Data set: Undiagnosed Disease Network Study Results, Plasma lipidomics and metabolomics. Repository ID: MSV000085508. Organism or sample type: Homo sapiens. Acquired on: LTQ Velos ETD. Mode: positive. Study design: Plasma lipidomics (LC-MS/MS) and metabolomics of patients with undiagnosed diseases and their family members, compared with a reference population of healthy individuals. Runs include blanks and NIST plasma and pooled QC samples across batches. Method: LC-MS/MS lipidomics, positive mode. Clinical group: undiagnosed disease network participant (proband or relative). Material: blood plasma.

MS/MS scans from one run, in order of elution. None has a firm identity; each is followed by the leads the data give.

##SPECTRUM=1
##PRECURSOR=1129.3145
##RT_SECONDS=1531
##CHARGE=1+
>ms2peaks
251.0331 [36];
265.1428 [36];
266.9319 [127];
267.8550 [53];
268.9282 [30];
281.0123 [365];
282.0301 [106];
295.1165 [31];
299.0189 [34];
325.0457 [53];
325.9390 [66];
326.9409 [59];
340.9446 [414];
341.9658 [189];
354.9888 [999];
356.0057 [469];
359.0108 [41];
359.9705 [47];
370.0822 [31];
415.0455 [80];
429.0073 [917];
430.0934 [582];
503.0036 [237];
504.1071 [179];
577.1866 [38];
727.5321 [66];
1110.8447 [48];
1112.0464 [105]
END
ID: Reads as siloxane background ion. This scan alone may not settle the call. (p = 0.93)

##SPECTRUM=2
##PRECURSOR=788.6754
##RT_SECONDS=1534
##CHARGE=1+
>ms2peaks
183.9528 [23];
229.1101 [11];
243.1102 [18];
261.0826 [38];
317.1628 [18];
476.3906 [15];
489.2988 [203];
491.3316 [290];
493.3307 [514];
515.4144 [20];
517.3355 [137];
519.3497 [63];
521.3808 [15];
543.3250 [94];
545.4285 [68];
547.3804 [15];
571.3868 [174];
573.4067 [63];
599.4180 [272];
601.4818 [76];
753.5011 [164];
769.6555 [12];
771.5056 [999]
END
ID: Tentative composition C49H90NO6+. Some main peaks are unassigned, so the spectrum may be mixed.

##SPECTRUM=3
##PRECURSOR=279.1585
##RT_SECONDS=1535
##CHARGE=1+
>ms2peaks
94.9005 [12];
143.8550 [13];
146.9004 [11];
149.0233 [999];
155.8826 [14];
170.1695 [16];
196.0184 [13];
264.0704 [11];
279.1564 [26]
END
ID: C16H23O4+; most likely C16H22O4 as [M+H]+. No structure assigned. Class: Benzene and substituted derivatives. (p = 0.89).
Possible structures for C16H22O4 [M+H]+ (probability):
- Diisobutyl phthalate, CC(C)COC(=O)c1ccccc1C(=O)OCC(C)C, p=0.29
- Dibutyl phthalate, CCCCOC(=O)c1ccccc1C(=O)OCCCC, p=0.07
- Octyl hydrogen phthalate, CCCCCCCCOC(=O)c1ccccc1C(=O)O, p=0.06
- something else, p=0.58
Peak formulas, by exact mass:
- m/z 279.1564 C16H23O4+ precursor
- m/z 149.0233 C8H5O3+

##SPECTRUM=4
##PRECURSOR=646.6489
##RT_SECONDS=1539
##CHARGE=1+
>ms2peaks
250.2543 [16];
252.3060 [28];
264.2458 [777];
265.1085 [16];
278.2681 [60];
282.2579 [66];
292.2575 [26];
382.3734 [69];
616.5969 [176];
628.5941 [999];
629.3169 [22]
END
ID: Reads as inorganic or metal-containing ion. (p = 0.80)

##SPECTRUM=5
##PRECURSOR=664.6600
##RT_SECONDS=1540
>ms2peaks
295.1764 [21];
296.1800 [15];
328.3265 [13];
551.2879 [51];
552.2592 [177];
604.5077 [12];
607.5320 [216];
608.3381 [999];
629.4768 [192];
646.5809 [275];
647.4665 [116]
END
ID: Tentative composition C43H86NO3+. This scan alone may not settle the call. Some main peaks are unassigned, so the spectrum may be mixed.

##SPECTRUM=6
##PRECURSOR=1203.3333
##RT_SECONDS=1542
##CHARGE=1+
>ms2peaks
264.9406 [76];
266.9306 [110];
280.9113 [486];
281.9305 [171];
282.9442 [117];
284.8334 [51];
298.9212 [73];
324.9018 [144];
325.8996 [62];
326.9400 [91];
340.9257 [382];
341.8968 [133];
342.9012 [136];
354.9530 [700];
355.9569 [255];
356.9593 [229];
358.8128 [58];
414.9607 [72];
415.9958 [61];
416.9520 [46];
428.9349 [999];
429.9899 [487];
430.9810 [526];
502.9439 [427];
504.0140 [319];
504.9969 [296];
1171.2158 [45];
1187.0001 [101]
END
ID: Reads as siloxane background ion. This scan alone may not settle the call. (p = 0.93)

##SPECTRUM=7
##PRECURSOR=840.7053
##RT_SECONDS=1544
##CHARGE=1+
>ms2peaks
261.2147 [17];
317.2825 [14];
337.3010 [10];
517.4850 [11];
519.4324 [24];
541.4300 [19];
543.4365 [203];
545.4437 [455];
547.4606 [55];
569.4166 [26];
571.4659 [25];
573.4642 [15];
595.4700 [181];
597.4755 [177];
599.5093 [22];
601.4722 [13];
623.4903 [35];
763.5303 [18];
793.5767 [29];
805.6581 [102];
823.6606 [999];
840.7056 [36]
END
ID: Ion formula C53H94NO6+; adduct and structure open. This scan alone may not settle the call.

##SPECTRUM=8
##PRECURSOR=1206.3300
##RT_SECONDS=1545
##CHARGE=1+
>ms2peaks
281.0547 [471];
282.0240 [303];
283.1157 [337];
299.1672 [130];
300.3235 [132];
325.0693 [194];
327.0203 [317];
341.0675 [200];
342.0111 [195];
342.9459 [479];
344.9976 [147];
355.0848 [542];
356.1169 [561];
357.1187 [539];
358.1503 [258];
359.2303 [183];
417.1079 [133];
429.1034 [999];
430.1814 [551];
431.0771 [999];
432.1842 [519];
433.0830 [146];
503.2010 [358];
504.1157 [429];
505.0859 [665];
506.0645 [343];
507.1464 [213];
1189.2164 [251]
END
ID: Reads as siloxane background ion. This scan alone may not settle the call. (p = 0.93)

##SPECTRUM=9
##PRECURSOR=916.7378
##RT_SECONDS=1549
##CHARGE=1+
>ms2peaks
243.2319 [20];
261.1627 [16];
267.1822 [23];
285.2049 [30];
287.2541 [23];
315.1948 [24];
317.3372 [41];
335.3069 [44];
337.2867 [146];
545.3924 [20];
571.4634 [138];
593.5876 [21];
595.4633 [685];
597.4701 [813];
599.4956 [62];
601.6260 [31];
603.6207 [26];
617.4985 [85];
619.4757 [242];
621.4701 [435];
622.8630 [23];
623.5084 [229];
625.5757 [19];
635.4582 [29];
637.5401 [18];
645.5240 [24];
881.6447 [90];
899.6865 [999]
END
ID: Tentative composition C59H98NO6+. This scan alone may not settle the call.

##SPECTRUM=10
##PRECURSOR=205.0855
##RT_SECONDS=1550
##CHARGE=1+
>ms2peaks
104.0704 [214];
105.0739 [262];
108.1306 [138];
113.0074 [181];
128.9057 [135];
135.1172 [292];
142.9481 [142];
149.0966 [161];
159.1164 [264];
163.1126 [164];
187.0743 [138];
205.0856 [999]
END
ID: Tentative composition C12H13O3+.

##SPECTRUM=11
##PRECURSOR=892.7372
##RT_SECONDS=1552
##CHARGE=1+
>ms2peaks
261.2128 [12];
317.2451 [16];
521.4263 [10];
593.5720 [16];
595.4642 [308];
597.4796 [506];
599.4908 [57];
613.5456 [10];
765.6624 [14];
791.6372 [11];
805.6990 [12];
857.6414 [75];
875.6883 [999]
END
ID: Ion formula C57H98NO6+; adduct and structure open. Some main peaks are unassigned, so the spectrum may be mixed.

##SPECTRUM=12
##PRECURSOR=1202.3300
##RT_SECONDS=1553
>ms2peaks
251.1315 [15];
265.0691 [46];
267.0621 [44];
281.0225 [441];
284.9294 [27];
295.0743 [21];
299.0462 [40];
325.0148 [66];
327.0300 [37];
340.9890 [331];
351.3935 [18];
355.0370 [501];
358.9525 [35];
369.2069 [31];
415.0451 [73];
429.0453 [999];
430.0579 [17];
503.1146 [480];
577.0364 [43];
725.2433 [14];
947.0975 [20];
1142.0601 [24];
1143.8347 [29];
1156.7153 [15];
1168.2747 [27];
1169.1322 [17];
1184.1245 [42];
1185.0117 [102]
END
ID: Reads as siloxane background ion. This scan alone may not settle the call. (p = 0.93)

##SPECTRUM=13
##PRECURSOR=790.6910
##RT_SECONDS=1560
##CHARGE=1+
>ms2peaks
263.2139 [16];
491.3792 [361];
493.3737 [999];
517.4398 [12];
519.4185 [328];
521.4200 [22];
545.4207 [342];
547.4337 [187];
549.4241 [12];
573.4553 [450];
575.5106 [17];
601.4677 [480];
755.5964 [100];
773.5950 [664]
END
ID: Tentative composition C49H92NO6+. Some main peaks are unassigned, so the spectrum may be mixed.

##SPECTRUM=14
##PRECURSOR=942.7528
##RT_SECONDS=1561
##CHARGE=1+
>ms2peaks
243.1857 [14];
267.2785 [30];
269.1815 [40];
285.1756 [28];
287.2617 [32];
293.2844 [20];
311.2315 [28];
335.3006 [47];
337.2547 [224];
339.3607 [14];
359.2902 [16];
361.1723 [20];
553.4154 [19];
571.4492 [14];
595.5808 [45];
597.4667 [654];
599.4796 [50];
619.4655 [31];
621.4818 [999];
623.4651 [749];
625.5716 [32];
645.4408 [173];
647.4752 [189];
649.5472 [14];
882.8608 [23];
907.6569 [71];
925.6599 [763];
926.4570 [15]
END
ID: Tentative composition C61H100NO6+.

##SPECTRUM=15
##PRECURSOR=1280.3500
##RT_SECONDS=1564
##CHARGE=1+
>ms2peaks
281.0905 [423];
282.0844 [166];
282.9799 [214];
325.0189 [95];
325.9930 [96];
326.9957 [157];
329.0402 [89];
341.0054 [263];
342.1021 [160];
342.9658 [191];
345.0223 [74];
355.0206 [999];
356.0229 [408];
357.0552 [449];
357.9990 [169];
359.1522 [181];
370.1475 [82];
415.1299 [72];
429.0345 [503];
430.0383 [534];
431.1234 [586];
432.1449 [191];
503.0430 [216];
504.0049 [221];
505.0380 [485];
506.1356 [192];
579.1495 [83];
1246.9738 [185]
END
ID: Reads as siloxane background ion. This scan alone may not settle the call. (p = 0.93)

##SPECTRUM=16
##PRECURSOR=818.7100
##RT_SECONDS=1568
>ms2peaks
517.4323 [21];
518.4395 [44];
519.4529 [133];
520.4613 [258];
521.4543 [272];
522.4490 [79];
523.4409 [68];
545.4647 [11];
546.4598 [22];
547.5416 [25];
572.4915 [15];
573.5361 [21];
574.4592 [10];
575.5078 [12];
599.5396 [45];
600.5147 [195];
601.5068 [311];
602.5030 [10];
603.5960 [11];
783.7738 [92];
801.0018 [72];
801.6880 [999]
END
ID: Tentative composition C51H94NO6+. The selected precursor is its M+2 isotope peak.

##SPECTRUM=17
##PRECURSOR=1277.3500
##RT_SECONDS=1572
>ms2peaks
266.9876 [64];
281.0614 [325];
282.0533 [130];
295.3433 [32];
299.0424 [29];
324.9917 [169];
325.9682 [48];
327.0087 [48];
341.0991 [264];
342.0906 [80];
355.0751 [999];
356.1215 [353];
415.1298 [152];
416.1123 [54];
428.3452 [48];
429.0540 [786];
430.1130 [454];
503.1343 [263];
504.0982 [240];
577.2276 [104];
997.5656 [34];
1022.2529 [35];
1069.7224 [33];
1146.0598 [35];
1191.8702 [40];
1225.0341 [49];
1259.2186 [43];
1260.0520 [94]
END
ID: Reads as siloxane background ion. This scan alone may not settle the call. (p = 0.93)

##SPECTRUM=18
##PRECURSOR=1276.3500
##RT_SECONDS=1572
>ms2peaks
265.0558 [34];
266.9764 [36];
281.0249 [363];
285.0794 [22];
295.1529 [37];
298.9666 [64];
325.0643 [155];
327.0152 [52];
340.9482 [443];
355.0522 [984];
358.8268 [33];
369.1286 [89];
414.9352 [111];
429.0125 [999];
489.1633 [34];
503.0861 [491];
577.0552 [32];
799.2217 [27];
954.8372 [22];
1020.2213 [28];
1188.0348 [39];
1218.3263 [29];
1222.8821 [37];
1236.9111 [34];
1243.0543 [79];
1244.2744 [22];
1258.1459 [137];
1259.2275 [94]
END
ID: Reads as siloxane background ion. This scan alone may not settle the call. (p = 0.93)

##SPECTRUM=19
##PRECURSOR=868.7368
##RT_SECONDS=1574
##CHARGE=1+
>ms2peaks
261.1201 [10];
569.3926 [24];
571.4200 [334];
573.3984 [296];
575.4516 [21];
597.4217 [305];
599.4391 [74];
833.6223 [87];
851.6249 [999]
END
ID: Ion formula C55H98NO6+; adduct and structure open. This scan alone may not settle the call. Some main peaks are unassigned, so the spectrum may be mixed.
